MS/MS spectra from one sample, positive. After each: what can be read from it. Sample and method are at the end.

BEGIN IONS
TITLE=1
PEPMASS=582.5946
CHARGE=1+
281.2952 403 C18H37N2+
282.2793 999 C18H36NO+
283.2825 209
299.3061 222 C18H39N2O+
300.3090 63
537.5383 135 C34H69N2O2+ (C2H7N lost)
538.5411 72
END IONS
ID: Likely N-[2-(hexadecanoylamino)ethyl]octadecanamide, CCCCCCCCCCCCCCCCCC(=O)NCCNC(=O)CCCCCCCCCCCCCCC or a close isomer (C36H72N2O2, [M+NH4]+). (p = 0.72). It comes off at 458 s.
Candidates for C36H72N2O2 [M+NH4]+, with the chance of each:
N-[2-(hexadecanoylamino)ethyl]octadecanamide, CCCCCCCCCCCCCCCCCC(=O)NCCNC(=O)CCCCCCCCCCCCCCC: 0.72
not listed: 0.28

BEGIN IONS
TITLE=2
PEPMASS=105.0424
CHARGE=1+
60.0813 203
60.0884 94
64.0162 999 C2H3NNa+ (C2H3N lost)
67.0531 84
77.8947 94
85.0377 98
END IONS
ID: Best ion formula, uncertain: C4H6N2Na+. (p = 0.51). It comes off at 459 s.

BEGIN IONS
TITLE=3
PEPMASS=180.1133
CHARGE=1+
97.0762 97 C5H9N2+ (C4H5NO lost)
116.9722 206
121.0764 159 C7H9N2+ (C2H5NO lost)
138.1031 426 C7H12N3+ (C2H2O lost)
139.0871 150 C7H11N2O+ (C2H3N lost)
139.0984 243
162.1027 98 C9H12N3+ (H2O lost)
163.0870 103 C9H11N2O+ (NH3 lost)
164.0821 252 C8H10N3O+ (CH4 lost)
180.1136 999 C9H14N3O+ (precursor)
END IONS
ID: Ion formula C9H14N3O+; adduct and structure open. This scan alone may not settle the call. (p = 0.97). It comes off at 459 s.

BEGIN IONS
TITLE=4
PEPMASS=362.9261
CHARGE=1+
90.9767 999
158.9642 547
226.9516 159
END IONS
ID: Probably not a sample metabolite as such: salt cluster ion, C5H5O10Na6+. (p = 0.94). It comes off at 460 s.

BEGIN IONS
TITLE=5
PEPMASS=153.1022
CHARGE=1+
59.0608 200 C2H7N2+ (C6H6O lost)
71.0607 99 C3H7N2+ (C5H6O lost)
95.0605 207 C5H7N2+ (C3H6O lost)
109.0763 89 C6H9N2+ (C2H4O lost)
111.0667 136
111.0919 186 C6H11N2+ (C2H2O lost)
112.0760 119 C6H10NO+ (C2H3N lost)
112.0871 593
136.0874 212
153.1025 999 C8H13N2O+ (precursor)
END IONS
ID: Best ion formula, uncertain: C8H13N2O+. (p = 0.76). It comes off at 461 s.

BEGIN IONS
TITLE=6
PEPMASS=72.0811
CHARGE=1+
56.0500 999 C3H6N+ (CH4 lost)
72.0811 521 C4H10N+ (precursor)
END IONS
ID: C4H10N+; most likely C4H9N as [M+H]+. No structure assigned. This scan alone may not settle the call. (p = 0.85). It comes off at 462 s.
Candidates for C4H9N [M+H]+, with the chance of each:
Pyrrolidine, C1CCNC1: 0.35
3-Buten-1-amine, C=CCCN: 0.06
not listed: 0.59

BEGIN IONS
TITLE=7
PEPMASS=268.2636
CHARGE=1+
55.0547 145 C4H7+
57.0704 225 C4H9+
60.0448 257 C2H6NO+
69.0702 466 C5H9+
83.0857 435 C6H11+
90.9767 457
97.1013 301 C7H13+
111.1171 200 C8H15+
226.2531 380 C15H32N+ (C2H2O lost)
268.2636 999 C17H34NO+ (precursor)
END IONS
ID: Best ion formula, uncertain: C17H34NO+. (p = 0.88). It comes off at 463 s.

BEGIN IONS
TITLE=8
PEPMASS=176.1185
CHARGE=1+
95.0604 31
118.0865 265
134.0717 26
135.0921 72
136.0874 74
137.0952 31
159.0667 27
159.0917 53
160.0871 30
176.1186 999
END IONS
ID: Best ion formula, uncertain: C10H14N3+. This scan alone may not settle the call. It comes off at 463 s.

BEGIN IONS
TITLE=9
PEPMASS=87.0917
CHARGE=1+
59.0609 697 C2H7N2+ (C2H4 lost)
60.0449 282
70.0655 484 C4H8N+ (NH3 lost)
71.0495 17
71.0688 21
87.0918 999 C4H11N2+ (precursor)
END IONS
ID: C4H11N2+; most likely C4H10N2 as [M+H]+. No structure assigned. (p = 0.88). It comes off at 463 s.
Candidates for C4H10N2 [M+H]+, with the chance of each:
Piperazine, C1CNCCN1: 0.40
2-methylazetidin-2-amine, CC1(N)CCN1: 0.05
pyrrolidin-3-amine, NC1CCNC1: 0.04
not listed: 0.51

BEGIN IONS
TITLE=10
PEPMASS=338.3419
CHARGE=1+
57.0704 495 C4H9+
69.0702 663 C5H9+
71.0859 390 C5H11+
81.0701 370 C6H9+
83.0857 625 C6H11+
95.0856 424 C7H11+
97.1013 737 C7H13+
111.1171 321 C8H15+
184.8894 911
338.3420 999 C22H44NO+ (precursor)
END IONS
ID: Ion formula C22H44NO+; adduct and structure open. (p = 1.00). It comes off at 464 s.

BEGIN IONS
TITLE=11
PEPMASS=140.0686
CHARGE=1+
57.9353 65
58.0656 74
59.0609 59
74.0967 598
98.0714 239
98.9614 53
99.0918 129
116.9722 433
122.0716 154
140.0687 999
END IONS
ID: Low-mass fragments fit 98.0714 C4H8N3+, 59.0609 C2H7N2+, 58.0656 C3H8N+. No confident formula. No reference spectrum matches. It comes off at 464 s.

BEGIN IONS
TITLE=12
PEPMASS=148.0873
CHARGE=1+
80.9480 64
107.0605 29 C6H7N2+ (C2H3N lost)
107.9669 6
108.0559 21 C5H6N3+ (C3H4 lost)
108.0809 6 C7H10N+ (CN2 lost)
121.0764 25 C7H9N2+ (HCN lost)
122.0717 21 C6H8N3+ (C2H2 lost)
123.9648 10
124.9681 12
148.0873 999 C8H10N3+ (precursor)
END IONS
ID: Best ion formula, uncertain: C8H10N3+. (p = 0.68). It comes off at 465 s.

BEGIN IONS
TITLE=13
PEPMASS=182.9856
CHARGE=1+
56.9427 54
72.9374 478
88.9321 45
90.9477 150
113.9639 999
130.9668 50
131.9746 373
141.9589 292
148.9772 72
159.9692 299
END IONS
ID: Reads as inorganic or metal-containing ion. (p = 0.80). It comes off at 465 s.

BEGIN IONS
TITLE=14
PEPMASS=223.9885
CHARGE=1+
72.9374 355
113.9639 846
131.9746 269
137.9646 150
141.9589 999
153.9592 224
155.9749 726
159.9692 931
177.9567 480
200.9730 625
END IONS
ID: Reads as inorganic or metal-containing ion. (p = 0.80). It comes off at 466 s.

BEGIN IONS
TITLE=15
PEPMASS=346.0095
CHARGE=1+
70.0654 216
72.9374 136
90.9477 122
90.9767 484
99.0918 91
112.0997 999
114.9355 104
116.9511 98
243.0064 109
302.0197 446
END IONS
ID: Probably not a sample metabolite as such: iron adduct ion, FeC10H14N2O8+. This scan alone may not settle the call. (p = 0.70). It comes off at 466 s.

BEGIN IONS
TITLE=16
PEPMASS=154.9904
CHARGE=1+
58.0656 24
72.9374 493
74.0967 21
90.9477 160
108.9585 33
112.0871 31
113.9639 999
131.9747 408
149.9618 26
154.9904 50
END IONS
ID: Reads as inorganic or metal-containing ion. (p = 0.80). It comes off at 466 s.

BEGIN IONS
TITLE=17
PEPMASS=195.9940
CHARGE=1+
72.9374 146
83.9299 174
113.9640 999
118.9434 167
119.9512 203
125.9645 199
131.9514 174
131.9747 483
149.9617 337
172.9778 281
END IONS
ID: Reads as inorganic or metal-containing ion. (p = 0.80). It comes off at 466 s.

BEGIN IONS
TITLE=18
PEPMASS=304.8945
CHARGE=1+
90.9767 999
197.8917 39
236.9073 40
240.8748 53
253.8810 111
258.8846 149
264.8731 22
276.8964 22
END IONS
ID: Reads as inorganic or metal-containing ion. (p = 0.80). It comes off at 467 s.

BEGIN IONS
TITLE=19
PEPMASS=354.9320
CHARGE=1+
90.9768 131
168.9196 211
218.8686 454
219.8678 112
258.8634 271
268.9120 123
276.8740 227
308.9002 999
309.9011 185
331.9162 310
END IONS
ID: Reads as inorganic or metal-containing ion. (p = 0.80). It comes off at 467 s.

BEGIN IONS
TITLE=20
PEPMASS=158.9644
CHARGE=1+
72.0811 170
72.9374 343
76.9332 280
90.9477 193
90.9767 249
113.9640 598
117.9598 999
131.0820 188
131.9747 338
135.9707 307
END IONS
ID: Reads as inorganic or metal-containing ion. (p = 0.80). It comes off at 467 s.

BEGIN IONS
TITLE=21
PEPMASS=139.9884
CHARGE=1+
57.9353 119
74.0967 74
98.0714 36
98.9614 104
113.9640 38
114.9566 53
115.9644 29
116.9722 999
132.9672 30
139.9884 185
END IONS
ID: Probably not a sample metabolite as such: nickel adduct ion, NiC4H6N2+. (p = 0.60). It comes off at 467 s.

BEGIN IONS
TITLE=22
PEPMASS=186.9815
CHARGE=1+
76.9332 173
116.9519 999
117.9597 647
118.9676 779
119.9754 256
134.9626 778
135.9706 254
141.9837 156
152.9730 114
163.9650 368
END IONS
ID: Reads as inorganic or metal-containing ion. (p = 0.80). It comes off at 468 s.

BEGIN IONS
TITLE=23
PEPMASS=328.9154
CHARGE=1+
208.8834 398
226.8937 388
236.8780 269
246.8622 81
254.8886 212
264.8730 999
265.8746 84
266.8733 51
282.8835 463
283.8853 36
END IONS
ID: Reads as inorganic or metal-containing ion. (p = 0.80). It comes off at 468 s.

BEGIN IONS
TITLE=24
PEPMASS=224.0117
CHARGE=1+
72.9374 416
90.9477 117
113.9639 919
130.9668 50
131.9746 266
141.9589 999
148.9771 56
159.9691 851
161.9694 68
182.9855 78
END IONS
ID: Reads as inorganic or metal-containing ion. (p = 0.80). It comes off at 469 s.

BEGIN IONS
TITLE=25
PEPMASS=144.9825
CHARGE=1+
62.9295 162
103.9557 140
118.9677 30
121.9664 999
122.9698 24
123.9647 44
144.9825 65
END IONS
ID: Reads as inorganic or metal-containing ion. (p = 0.80). It comes off at 469 s.

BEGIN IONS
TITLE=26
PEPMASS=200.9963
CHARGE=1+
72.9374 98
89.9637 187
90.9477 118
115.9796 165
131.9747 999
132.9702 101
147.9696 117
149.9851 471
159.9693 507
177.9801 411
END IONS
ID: Reads as inorganic or metal-containing ion. (p = 0.80). It comes off at 469 s.

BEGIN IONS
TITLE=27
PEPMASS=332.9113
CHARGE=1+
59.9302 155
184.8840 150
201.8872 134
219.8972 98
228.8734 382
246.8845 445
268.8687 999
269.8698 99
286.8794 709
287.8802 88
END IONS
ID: Reads as inorganic or metal-containing ion. (p = 0.80). It comes off at 469 s.

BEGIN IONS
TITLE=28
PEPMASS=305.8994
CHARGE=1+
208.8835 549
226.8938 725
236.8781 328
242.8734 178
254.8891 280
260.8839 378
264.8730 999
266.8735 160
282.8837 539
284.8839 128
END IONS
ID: Reads as inorganic or metal-containing ion. (p = 0.80). It comes off at 469 s.

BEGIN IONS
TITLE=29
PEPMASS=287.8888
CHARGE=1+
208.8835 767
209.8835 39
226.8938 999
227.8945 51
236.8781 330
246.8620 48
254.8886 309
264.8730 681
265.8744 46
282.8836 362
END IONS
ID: Reads as inorganic or metal-containing ion. (p = 0.80). It comes off at 470 s.

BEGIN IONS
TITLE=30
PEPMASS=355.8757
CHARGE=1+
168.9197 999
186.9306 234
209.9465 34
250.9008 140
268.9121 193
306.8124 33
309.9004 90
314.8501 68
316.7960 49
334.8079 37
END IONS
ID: Reads as inorganic or metal-containing ion. (p = 0.80). It comes off at 470 s.

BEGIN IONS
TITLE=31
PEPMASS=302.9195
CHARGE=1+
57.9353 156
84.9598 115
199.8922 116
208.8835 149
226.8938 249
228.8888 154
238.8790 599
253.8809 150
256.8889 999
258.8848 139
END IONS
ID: Reads as inorganic or metal-containing ion. (p = 0.80). It comes off at 470 s.

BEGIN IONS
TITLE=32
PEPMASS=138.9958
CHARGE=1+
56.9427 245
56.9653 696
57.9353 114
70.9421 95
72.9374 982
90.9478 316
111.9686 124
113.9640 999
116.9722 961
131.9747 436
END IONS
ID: Reads as inorganic or metal-containing ion. (p = 0.80). It comes off at 471 s.

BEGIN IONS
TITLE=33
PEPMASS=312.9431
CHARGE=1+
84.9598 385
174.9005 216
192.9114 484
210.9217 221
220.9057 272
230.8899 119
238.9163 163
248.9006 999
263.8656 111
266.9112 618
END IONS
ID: Reads as inorganic or metal-containing ion. (p = 0.80). It comes off at 471 s.

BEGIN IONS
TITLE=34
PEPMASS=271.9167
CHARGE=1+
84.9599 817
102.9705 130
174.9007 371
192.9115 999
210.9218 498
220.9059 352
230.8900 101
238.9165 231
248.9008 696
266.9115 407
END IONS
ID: Reads as inorganic or metal-containing ion. (p = 0.80). It comes off at 472 s.

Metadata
Organism: Mus musculus
Mass spectrometer: Q Exactive
Sample metadata: material: blood plasma; time: 10 weeks
Title: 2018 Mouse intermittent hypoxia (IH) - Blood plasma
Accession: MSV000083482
